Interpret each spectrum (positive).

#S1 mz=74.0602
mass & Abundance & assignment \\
56.0499 & 41.7 & C3H6N+ loss of H2O \\
57.0339 & 6.7 & C3H5O+ loss of NH3 \\
57.0452 & 4.5 &  \\
57.0533 & 1.9 &  \\
58.0291 & 4.7 & C2H4NO+ loss of CH4 \\
59.5220 & 1.3 &  \\
71.0299 & 1.0 &  \\
74.0602 & 100.0 & C3H8NO+ precursor \\
-> Ion C3H8NO+, likely [M+H]+ of C3H7NO; structure open. Retention 3.9 min.
Structure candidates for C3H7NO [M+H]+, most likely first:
Aminoacetone, CC(=O)CN, p=42%
Acetone oxime, CC(C)=NO, p=6%
N-Methylacetamide, CNC(C)=O, p=3%
3-Aminopropanal, NCCC=O, p=3%
something else, p=46%

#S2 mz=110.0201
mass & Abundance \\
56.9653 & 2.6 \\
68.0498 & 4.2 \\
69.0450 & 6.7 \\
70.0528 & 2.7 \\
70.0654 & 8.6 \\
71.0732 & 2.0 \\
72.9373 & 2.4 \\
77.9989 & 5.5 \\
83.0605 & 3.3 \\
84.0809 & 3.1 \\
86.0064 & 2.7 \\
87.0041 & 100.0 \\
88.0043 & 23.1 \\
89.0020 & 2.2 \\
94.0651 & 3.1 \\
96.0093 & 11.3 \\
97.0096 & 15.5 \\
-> Probably not a sample metabolite as such: magnesium adduct ion, MgC2H4N3O+. Retention 3.8 min.

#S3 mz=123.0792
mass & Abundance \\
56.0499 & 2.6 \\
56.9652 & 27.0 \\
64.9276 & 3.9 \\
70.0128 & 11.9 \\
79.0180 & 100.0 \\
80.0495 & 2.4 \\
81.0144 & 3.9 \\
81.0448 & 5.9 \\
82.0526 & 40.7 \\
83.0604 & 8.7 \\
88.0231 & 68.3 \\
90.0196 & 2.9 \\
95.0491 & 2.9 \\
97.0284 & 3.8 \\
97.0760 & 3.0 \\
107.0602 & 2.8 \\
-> Ion formula probably C8H11O+. Some main peaks are unassigned, so the spectrum may be mixed. Retention 3.8 min.

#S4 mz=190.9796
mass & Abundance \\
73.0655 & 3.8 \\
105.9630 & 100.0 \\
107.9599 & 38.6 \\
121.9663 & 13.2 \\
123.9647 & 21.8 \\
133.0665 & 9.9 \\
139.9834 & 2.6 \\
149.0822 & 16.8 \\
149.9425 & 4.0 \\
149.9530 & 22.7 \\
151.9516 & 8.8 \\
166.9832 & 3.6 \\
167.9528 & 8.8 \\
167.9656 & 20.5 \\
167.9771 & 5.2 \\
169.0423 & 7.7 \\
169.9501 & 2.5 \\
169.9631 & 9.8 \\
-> Reads as inorganic or metal-containing ion. Retention 3.7 min.

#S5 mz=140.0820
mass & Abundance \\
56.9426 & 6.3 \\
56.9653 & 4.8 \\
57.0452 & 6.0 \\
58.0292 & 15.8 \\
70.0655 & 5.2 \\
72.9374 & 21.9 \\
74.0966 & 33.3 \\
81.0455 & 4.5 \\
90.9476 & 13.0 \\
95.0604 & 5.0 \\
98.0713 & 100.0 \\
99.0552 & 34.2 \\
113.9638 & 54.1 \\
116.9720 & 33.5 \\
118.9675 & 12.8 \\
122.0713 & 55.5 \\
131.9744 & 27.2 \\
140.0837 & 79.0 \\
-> Losses from the precursor: H2O to 122.0713, C2H2O to 98.0713. Small ions: 122.0713 C6H8N3+, 99.0552 C4H7N2O+, 98.0713 C4H8N3+, 74.0966 C4H12N+, 70.0655 C4H8N+, 58.0292 C2H4NO+, 57.0452 C2H5N2+. No formula scored well. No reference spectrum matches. Retention 3.8 min.

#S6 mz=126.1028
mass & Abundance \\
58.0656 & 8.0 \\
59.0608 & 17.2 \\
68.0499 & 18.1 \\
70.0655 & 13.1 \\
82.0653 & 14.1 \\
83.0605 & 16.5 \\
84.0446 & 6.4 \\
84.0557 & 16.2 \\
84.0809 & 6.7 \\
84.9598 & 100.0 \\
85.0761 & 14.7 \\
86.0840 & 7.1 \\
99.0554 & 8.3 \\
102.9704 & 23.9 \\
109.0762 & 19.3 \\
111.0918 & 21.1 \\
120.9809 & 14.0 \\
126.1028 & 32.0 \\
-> Ion C6H12N3+, likely [M+H]+ of C6H11N3; structure open. Retention 3.8 min.

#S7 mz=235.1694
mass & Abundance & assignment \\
57.0703 & 19.1 & C4H9+ loss of C11H14O2 \\
88.0222 & 1.0 &  \\
90.9771 & 1.1 &  \\
123.0455 & 0.9 &  \\
138.0565 & 0.9 &  \\
153.1164 & 0.7 &  \\
172.9798 & 1.3 &  \\
177.0567 & 1.3 &  \\
179.1067 & 24.0 & C11H15O2+ loss of C4H8 \\
180.1126 & 3.1 &  \\
193.9315 & 0.9 &  \\
211.9429 & 0.8 &  \\
212.9000 & 0.8 &  \\
213.9253 & 2.7 &  \\
213.9439 & 0.9 &  \\
214.0068 & 1.0 &  \\
219.1403 & 0.9 &  \\
235.1691 & 100.0 & C15H23O2+ precursor \\
-> Tentatively 3,5-Ditert-butyl-4-hydroxybenzaldehyde, CC(C)(C)c1cc(C=O)cc(C(C)(C)C)c1O (C15H22O2, [M+H]+). This scan alone may not settle the call. Retention 3.8 min.
Structure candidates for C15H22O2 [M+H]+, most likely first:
3,5-Ditert-butyl-4-hydroxybenzaldehyde, CC(C)(C)c1cc(C=O)cc(C(C)(C)C)c1O, p=65%
3,5-Di-tert-butylsalicylaldehyde, CC(C)(C)c1cc(C=O)c(O)c(C(C)(C)C)c1, p=17%
3,5-Di-tert-butylbenzoic acid, CC(C)(C)c1cc(C(=O)O)cc(C(C)(C)C)c1, p=3%
something else, p=15%

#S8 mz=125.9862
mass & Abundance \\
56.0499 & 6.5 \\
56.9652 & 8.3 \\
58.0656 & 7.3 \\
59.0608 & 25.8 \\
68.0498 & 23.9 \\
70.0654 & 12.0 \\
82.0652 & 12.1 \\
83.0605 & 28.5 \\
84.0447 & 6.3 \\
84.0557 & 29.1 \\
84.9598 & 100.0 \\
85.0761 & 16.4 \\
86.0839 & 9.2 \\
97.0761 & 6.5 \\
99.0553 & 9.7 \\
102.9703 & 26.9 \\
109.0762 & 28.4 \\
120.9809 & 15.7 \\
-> No formula scored well. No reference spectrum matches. Retention 3.8 min.

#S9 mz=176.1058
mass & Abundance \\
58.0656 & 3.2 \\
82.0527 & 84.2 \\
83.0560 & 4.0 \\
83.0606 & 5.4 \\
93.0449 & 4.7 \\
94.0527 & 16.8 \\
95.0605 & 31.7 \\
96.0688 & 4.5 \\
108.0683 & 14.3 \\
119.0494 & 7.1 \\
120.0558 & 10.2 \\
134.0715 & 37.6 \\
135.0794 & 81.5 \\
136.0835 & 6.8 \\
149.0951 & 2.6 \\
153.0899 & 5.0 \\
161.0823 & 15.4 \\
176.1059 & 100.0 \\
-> Small ions: 161.0823 C8H9N4+, 134.0715 C7H8N3+, 120.0558 C6H6N3+. No formula scored well. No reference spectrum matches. Retention 3.8 min.

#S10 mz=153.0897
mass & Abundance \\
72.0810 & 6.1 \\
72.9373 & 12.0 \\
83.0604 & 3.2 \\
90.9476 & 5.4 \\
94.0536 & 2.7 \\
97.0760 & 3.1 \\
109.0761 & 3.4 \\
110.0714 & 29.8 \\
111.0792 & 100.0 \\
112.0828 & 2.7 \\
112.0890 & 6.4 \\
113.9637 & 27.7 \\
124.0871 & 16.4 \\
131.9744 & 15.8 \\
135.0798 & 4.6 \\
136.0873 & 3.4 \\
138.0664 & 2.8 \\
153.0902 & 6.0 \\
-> Losses from the precursor: C2H2O to 111.0792. Small ions: 124.0871 C6H10N3+, 110.0714 C5H8N3+, 72.0810 C4H10N+. No formula scored well. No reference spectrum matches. Retention 3.8 min.

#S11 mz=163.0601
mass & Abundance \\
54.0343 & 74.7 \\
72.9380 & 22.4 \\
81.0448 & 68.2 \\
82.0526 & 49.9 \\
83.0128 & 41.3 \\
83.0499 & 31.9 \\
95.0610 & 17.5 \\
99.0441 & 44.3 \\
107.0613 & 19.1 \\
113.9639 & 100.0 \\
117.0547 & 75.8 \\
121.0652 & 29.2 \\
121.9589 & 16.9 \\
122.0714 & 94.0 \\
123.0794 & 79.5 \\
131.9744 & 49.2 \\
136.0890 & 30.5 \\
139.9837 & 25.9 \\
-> Ion formula probably C6H11O5+. This spectrum alone may not be enough to confirm it. Some main peaks are unassigned, so the spectrum may be mixed. Retention 3.7 min.

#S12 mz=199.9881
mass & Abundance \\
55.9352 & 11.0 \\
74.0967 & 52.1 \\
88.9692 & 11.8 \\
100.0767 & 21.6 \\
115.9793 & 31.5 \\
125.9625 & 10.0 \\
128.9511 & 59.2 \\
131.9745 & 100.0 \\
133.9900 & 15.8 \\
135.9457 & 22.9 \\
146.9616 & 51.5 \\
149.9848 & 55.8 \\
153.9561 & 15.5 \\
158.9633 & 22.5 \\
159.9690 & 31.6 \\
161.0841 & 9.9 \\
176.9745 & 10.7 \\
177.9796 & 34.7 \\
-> Reads as inorganic or metal-containing ion. Retention 3.7 min.

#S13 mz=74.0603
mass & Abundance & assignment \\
56.0499 & 37.9 & C3H6N+ loss of H2O \\
57.0339 & 6.3 & C3H5O+ loss of NH3 \\
57.0451 & 3.2 &  \\
57.0537 & 1.3 &  \\
58.0292 & 4.6 & C2H4NO+ loss of CH4 \\
59.5219 & 1.3 &  \\
71.0299 & 1.1 &  \\
74.0603 & 100.0 & C3H8NO+ precursor \\
-> Ion C3H8NO+, likely [M+H]+ of C3H7NO; structure open. Retention 3.7 min.
Structure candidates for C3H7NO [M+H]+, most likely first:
Aminoacetone, CC(=O)CN, p=42%
Acetone oxime, CC(C)=NO, p=6%
N-Methylacetamide, CNC(C)=O, p=3%
3-Aminopropanal, NCCC=O, p=3%
something else, p=46%

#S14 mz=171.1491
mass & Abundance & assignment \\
55.0551 & 6.7 & C4H7+ loss of C5H12N2O \\
70.0660 & 5.5 & C4H8N+ loss of C5H11NO \\
72.0446 & 60.2 & C3H6NO+ loss of C6H13N \\
72.0810 & 10.9 & C4H10N+ loss of C5H9NO \\
83.0856 & 14.2 & C6H11+ loss of C3H8N2O \\
89.0709 & 88.9 & C3H9N2O+ loss of C6H10 \\
90.9041 & 7.1 &  \\
111.0916 & 12.6 & C6H11N2+ loss of C3H8O \\
113.1085 & 4.9 &  \\
122.0209 & 6.0 &  \\
125.9623 & 5.4 &  \\
126.0930 & 6.3 &  \\
130.9663 & 12.1 &  \\
131.9302 & 10.2 &  \\
148.9777 & 36.8 &  \\
149.9404 & 26.5 &  \\
150.0145 & 12.1 &  \\
171.1490 & 100.0 & C9H19N2O+ precursor \\
-> Tentatively 3-Cyclohexyl-1,1-dimethylurea, CN(C)C(=O)NC1CCCCC1 (C9H18N2O, [M+H]+). Retention 3.9 min.
Structure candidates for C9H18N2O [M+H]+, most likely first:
3-Cyclohexyl-1,1-dimethylurea, CN(C)C(=O)NC1CCCCC1, p=55%
something else, p=45%

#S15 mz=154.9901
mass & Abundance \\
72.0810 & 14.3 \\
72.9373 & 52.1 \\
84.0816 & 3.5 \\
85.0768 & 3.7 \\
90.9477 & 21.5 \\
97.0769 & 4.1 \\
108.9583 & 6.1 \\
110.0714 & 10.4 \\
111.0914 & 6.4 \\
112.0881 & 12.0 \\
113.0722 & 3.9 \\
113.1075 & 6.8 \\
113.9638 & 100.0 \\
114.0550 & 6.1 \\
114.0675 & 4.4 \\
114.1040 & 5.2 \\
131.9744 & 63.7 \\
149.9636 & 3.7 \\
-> Reads as inorganic or metal-containing ion. Retention 3.7 min.

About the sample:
Mass spectrometer: Q-Exactive
Run type: blank
Method: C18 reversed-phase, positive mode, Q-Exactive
Data set: Mouse Blood Metabolites
